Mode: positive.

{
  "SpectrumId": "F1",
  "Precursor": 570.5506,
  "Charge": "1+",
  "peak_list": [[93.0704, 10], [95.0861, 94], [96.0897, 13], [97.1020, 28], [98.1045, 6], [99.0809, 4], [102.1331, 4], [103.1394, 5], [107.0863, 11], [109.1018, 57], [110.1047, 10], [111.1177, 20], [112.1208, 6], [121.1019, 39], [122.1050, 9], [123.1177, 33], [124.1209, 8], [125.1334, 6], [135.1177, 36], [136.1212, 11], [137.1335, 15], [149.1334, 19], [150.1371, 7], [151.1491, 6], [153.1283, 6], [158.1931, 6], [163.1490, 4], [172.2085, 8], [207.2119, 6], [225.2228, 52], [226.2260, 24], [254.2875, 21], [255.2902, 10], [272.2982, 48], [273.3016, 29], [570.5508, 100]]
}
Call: Low-mass fragments fit 153.1283 C10H17O+, 151.1491 C11H19+, 149.1334 C11H17+, 137.1335 C10H17+, 135.1177 C10H15+, 125.1334 C9H17+, 123.1177 C9H15+, 121.1019 C9H13+, 111.1177 C8H15+, 109.1018 C8H13+, 107.0863 C8H11+, 97.1020 C7H13+, 95.0861 C7H11+, 93.0704 C7H9+. No confident formula. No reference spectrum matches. RT = 16.3 min

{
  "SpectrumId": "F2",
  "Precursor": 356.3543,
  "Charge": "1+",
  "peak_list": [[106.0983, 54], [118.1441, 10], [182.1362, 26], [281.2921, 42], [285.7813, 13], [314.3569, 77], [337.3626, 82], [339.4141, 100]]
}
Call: Ion formula probably C22H46NO2+. RT = 16.4 min

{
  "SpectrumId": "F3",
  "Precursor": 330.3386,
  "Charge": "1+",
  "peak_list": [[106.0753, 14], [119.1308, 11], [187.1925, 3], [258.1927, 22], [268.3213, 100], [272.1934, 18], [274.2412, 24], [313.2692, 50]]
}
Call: Ion formula probably C20H44NO2+. Some main peaks are unassigned, so the spectrum may be mixed. RT = 16.4 min

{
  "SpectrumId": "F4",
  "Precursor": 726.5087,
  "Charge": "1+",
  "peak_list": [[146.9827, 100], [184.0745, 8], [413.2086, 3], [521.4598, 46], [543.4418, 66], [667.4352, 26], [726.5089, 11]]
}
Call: Likely formula C38H74NO8P ([M+Na]+, ion C38H74NNaO8P+). Class: Glycerophospholipids. Confidence 0.87. RT = 16.4 min.
Assigned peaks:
- 146.9827 = C2H5NaO4P+
- 521.4598 = C33H61O4+
- 543.4418 = C33H60NaO4+
- 667.4352 = C35H65NaO8P+ (C3H9N lost)
- 726.5089 = C38H74NNaO8P+ (precursor)

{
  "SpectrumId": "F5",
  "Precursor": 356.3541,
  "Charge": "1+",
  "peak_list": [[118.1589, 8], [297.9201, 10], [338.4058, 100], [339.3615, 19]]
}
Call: Composition C22H46NO2+; not identified further. This scan alone may not settle the call. Some main peaks are unassigned, so the spectrum may be mixed. RT = 16.5 min

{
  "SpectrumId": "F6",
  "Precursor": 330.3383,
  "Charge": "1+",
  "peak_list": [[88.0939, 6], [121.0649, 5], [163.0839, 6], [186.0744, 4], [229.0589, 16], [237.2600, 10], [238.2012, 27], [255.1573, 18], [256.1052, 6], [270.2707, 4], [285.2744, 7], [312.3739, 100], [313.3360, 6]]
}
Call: Ion formula probably C20H44NO2+. Some main peaks are unassigned, so the spectrum may be mixed. RT = 16.5 min

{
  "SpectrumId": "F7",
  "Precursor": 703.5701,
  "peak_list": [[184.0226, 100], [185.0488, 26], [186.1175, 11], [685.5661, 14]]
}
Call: Ion formula probably C47H75O4+. This scan alone may not settle the call. Some main peaks are unassigned, so the spectrum may be mixed. RT = 16.6 min

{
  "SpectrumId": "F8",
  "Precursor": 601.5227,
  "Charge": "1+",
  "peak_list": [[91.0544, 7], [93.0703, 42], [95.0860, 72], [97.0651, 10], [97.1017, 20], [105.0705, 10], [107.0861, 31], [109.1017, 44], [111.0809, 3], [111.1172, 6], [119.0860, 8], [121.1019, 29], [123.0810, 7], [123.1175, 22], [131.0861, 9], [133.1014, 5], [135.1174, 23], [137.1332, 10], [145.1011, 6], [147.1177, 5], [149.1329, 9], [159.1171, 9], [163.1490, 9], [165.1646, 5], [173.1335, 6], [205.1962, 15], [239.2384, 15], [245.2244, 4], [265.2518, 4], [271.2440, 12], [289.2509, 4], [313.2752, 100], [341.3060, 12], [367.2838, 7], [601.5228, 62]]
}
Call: Ion formula probably C39H69O4+. RT = 16.6 min.
Assigned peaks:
- 91.0544 = C7H7+
- 93.0703 = C7H9+
- 95.0860 = C7H11+
- 97.0651 = C6H9O+
- 97.1017 = C7H13+
- 105.0705 = C8H9+
- 107.0861 = C8H11+
- 109.1017 = C8H13+
- 111.1172 = C8H15+
- 119.0860 = C9H11+
- 121.1019 = C9H13+
- 123.0810 = C8H11O+
- 123.1175 = C9H15+
- 131.0861 = C10H11+
- 133.1014 = C10H13+
- 135.1174 = C10H15+
- 137.1332 = C10H17+
- 145.1011 = C11H13+
- 147.1177 = C11H15+
- 149.1329 = C11H17+
- 159.1171 = C12H15+
- 163.1490 = C12H19+
- 165.1646 = C12H21+
- 173.1335 = C13H17+
- 205.1962 = C15H25+
- 239.2384 = C16H31O+
- 271.2440 = C20H31+
- 313.2752 = C19H37O3+
- 341.3060 = C21H41O3+
- 601.5228 = C39H69O4+ (precursor)

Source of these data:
Source: Homo sapiens
Instrument: LTQ Orbitrap Velos
This injection: material: cells; treatment: viral protein E plasmid; time: 48 h; strain: HEK293T
Dataset: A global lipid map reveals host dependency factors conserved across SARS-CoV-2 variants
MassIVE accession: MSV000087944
